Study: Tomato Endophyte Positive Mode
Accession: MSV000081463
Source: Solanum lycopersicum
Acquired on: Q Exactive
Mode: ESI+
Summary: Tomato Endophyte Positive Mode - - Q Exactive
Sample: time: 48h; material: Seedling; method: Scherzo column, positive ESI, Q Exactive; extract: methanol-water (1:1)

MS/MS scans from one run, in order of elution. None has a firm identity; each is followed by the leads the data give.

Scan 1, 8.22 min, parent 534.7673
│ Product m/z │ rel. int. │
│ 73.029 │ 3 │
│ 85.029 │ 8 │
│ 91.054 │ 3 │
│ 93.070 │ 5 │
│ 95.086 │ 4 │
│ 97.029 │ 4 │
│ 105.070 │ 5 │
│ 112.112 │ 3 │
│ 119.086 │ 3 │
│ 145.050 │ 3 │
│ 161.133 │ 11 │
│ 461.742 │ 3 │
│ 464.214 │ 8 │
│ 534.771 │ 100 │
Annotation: Fragments with one fitting formula: 161.133 C12H17+, 119.086 C9H11+, 112.112 C7H14N+, 105.070 C8H9+, 97.029 C5H5O2+, 95.086 C7H11+, 93.070 C7H9+, 91.054 C7H7+, 85.029 C4H5O2+, 73.029 C3H5O2+. Commonly read as 91.054 (benzyl or tropylium), though other structures fit.

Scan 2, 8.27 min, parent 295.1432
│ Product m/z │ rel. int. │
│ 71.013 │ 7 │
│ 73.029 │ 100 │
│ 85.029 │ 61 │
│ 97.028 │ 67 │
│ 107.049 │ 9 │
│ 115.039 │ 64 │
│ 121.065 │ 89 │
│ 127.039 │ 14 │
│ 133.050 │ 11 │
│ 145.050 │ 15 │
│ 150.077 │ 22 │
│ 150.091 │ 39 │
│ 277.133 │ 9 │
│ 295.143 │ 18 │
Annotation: Tentative formulas, best first: C10H23N4O4S+, score 0.69; C18H19N2O2+, score 0.19. If right, neutral C10H22N4O4S, [M+H]+. Assuming C10H23N4O4S+: fragment formulas: 277.133 C10H21N4O3S+, 150.091 C9H12NO+, 145.050 C6H9O4+, 133.050 C5H9O4+, 127.039 C6H7O3+, 121.065 C8H9O+, 115.039 C5H7O3+, 107.049 C7H7O+, 97.028 C5H5O2+, 85.029 C4H5O2+, 73.029 C3H5O2+, 71.013 C3H3O2+.

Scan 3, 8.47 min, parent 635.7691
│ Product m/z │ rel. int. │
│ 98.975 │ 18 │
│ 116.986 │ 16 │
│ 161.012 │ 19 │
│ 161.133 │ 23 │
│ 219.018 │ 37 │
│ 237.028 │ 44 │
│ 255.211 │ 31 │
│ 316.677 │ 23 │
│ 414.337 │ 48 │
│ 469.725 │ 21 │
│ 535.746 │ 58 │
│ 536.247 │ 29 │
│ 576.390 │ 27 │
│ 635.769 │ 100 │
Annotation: Fragments with one fitting formula: 161.133 C12H17+.

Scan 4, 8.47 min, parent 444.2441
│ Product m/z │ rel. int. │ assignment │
│ 70.065 │ 3 │  │
│ 73.029 │ 6 │ C3H5O2+ │
│ 81.034 │ 4 │ C5H5O+ │
│ 84.081 │ 3 │  │
│ 85.029 │ 100 │ C4H5O2+ │
│ 91.039 │ 7 │ C3H7O3+ │
│ 97.028 │ 28 │ C5H5O2+ │
│ 99.044 │ 5 │ C5H7O2+ │
│ 109.029 │ 10 │ C6H5O2+ │
│ 115.039 │ 3 │  │
│ 127.039 │ 37 │ C6H7O3+ │
│ 145.050 │ 62 │ C6H9O4+ │
│ 163.060 │ 13 │ C6H11O5+ │
│ 245.017 │ 4 │  │
Annotation: [M+NH4]+ of C18H34O11; a weak lead is CCCCCCOC1OC(COC2OC(CO)C(O)C(O)C2O)C(O)C(O)C1O or something close to it. Class: Fatty Acyls.
Chance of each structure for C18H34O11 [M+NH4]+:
  0.25 CCCCCCOC1OC(CO)C(OC2OC(CO)C(O)C(O)C2O)C(O)C1O
  0.04 CCCCCCOC1OC(COC2OC(CO)C(O)C(O)C2O)C(O)C(O)C1O
  0.71 not listed

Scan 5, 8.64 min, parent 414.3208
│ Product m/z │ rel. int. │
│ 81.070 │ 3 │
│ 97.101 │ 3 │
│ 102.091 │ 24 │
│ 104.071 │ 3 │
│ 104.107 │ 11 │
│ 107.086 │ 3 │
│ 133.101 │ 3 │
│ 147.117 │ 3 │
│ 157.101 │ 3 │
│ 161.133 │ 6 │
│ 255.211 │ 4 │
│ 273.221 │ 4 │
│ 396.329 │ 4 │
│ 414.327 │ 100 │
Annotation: Tentative formulas, best first: C23H44NO5+, score 0.47. Fragments with one fitting formula: 161.133 C12H17+, 157.101 C12H13+, 147.117 C11H15+, 133.101 C10H13+, 107.086 C8H11+, 104.107 C5H14NO+, 104.071 C4H10NO2+, 102.091 C5H12NO+, 97.101 C7H13+, 81.070 C6H9+. Commonly read as 104.107 (choline), though other structures fit.

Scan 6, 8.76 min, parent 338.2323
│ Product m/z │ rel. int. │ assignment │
│ 70.065 │ 2 │  │
│ 81.069 │ 4 │  │
│ 84.081 │ 4 │ C5H10N+ │
│ 112.112 │ 2 │  │
│ 145.028 │ 2 │  │
│ 150.091 │ 12 │ C9H12NO+ │
│ 151.099 │ 11 │ C9H13NO+• │
│ 162.091 │ 3 │  │
│ 164.107 │ 3 │  │
│ 176.108 │ 2 │  │
│ 177.055 │ 7 │ C10H9O3+ │
│ 274.180 │ 19 │ C17H24NO2+ (C2H8O2 lost) │
│ 292.190 │ 100 │ C17H26NO3+ (C2H6O lost) │
│ 338.233 │ 8 │ C19H32NO4+ (precursor) │
Annotation: Ion C19H32NO4+, likely [M+H]+ of C19H31NO4; structure open.

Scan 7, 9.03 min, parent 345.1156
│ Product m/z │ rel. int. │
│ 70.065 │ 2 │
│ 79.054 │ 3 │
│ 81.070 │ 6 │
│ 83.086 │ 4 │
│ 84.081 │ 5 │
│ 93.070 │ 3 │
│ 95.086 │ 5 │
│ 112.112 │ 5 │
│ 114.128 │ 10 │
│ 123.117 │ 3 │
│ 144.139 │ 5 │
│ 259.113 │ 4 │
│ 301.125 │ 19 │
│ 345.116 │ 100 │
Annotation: Precursor loses CO2 to 301.125. Fragments with one fitting formula: 144.139 C8H18NO+, 123.117 C9H15+, 114.128 C7H16N+, 112.112 C7H14N+, 95.086 C7H11+, 93.070 C7H9+, 84.081 C5H10N+, 83.086 C6H11+, 81.070 C6H9+, 79.054 C6H7+, 70.065 C4H8N+. Commonly read as 84.081 (lysine or pipecolate immonium), though other structures fit.

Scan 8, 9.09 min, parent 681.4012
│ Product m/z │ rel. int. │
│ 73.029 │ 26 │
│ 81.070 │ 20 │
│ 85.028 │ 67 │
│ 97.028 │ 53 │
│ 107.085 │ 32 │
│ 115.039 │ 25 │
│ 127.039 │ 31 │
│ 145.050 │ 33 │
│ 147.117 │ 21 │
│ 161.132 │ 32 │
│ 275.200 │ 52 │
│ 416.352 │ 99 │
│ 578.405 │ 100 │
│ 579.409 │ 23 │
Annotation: Fragments with one fitting formula: 161.132 C12H17+, 147.117 C11H15+, 127.039 C6H7O3+, 115.039 C5H7O3+, 107.085 C8H11+, 97.028 C5H5O2+, 85.028 C4H5O2+, 81.070 C6H9+, 73.029 C3H5O2+.

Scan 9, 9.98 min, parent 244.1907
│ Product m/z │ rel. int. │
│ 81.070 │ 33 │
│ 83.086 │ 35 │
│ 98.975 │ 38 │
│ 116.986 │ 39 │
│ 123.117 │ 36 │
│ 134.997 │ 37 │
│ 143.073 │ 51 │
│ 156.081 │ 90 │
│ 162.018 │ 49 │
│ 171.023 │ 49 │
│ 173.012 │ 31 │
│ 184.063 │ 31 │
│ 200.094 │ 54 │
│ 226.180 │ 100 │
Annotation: The ion is C13H26NO3+. This scan alone may not settle the call. Much of the strong signal is not assigned to this ion.

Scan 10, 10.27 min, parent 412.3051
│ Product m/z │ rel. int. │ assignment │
│ 72.082 │ 14 │  │
│ 81.071 │ 7 │  │
│ 93.071 │ 6 │  │
│ 95.087 │ 5 │  │
│ 97.103 │ 5 │  │
│ 109.103 │ 6 │  │
│ 194.118 │ 8 │ C11H16NO2+ │
│ 236.165 │ 14 │ C14H22NO2+ │
│ 254.175 │ 11 │ C14H24NO3+ │
│ 294.242 │ 5 │ C18H32NO2+ │
│ 348.290 │ 14 │ C22H38NO2+ (CH2O2 + H2O lost) │
│ 366.301 │ 79 │ C22H40NO3+ (CH2O2 lost) │
│ 394.296 │ 9 │ C23H40NO4+ (H2O lost) │
│ 412.307 │ 100 │ C23H42NO5+ (precursor) │
Annotation: Ion C23H42NO5+, likely [M+H]+ of C23H41NO5; structure open.

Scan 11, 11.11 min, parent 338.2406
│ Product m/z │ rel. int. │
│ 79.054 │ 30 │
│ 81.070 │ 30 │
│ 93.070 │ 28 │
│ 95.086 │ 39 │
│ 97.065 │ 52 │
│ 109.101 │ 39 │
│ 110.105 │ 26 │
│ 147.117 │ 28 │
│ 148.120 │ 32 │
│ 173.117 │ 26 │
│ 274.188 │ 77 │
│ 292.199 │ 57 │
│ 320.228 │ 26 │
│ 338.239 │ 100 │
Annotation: The ion is C20H33O4+. What was isolated is the M+1 isotope of that ion.

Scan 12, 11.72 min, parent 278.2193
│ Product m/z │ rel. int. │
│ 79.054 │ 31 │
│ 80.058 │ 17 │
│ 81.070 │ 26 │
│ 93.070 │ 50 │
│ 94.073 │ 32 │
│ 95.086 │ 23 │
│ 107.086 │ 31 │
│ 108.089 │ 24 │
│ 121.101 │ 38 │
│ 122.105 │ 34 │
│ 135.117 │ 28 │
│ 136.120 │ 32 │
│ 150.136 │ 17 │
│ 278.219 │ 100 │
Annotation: The ion is C18H29O2+. What was isolated is the M+1 isotope of that ion.

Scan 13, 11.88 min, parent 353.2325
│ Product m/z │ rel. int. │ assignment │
│ 79.054 │ 32 │ C6H7+ │
│ 81.070 │ 95 │ C6H9+ │
│ 93.070 │ 49 │ C7H9+ │
│ 95.086 │ 77 │ C7H11+ │
│ 107.086 │ 41 │ C8H11+ │
│ 109.101 │ 45 │ C8H13+ │
│ 121.101 │ 38 │ C9H13+ │
│ 123.117 │ 26 │ C9H15+ │
│ 131.086 │ 23 │ C10H11+ │
│ 135.117 │ 37 │ C10H15+ │
│ 149.133 │ 27 │ C11H17+ │
│ 173.132 │ 23 │ C13H17+ │
│ 243.211 │ 30 │ C18H27+ │
│ 261.221 │ 100 │ C18H29O+ (C2H4O4 lost) │
Annotation: Tentative composition C20H33O5+.

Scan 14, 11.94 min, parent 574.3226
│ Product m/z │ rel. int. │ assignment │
│ 81.070 │ 26 │ C6H9+ │
│ 93.070 │ 21 │ C7H9+ │
│ 95.086 │ 19 │ C7H11+ │
│ 107.049 │ 28 │ C7H7O+ │
│ 107.086 │ 17 │ C8H11+ │
│ 109.101 │ 34 │ C8H13+ │
│ 119.086 │ 17 │ C9H11+ │
│ 137.096 │ 17 │ C9H13O+ │
│ 149.096 │ 39 │ C10H13O+ │
│ 173.118 │ 19 │ C9H17O3+ │
│ 273.185 │ 38 │ C18H25O2+ │
│ 291.195 │ 100 │ C18H27O3+ │
│ 319.227 │ 61 │ C20H31O3+ │
│ 437.216 │ 20 │  │
Annotation: Ion C28H48NO11+, likely [M+NH4]+ of C28H44O11; structure open.

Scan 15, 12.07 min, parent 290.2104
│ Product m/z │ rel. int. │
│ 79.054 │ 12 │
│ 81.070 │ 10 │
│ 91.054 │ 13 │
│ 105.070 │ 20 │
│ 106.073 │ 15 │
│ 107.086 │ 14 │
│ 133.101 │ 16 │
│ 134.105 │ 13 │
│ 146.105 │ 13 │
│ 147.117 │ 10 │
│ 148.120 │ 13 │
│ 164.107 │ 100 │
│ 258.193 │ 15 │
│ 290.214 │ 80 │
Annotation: Tentative formulas, best first: C18H28NO2+, score 0.69. If right, neutral C18H27NO2, [M+H]+. Assuming C18H28NO2+: peaks explained: 164.107 C10H14NO+, 147.117 C11H15+, 133.101 C10H13+, 107.086 C8H11+, 105.070 C8H9+, 91.054 C7H7+, 81.070 C6H9+, 79.054 C6H7+.
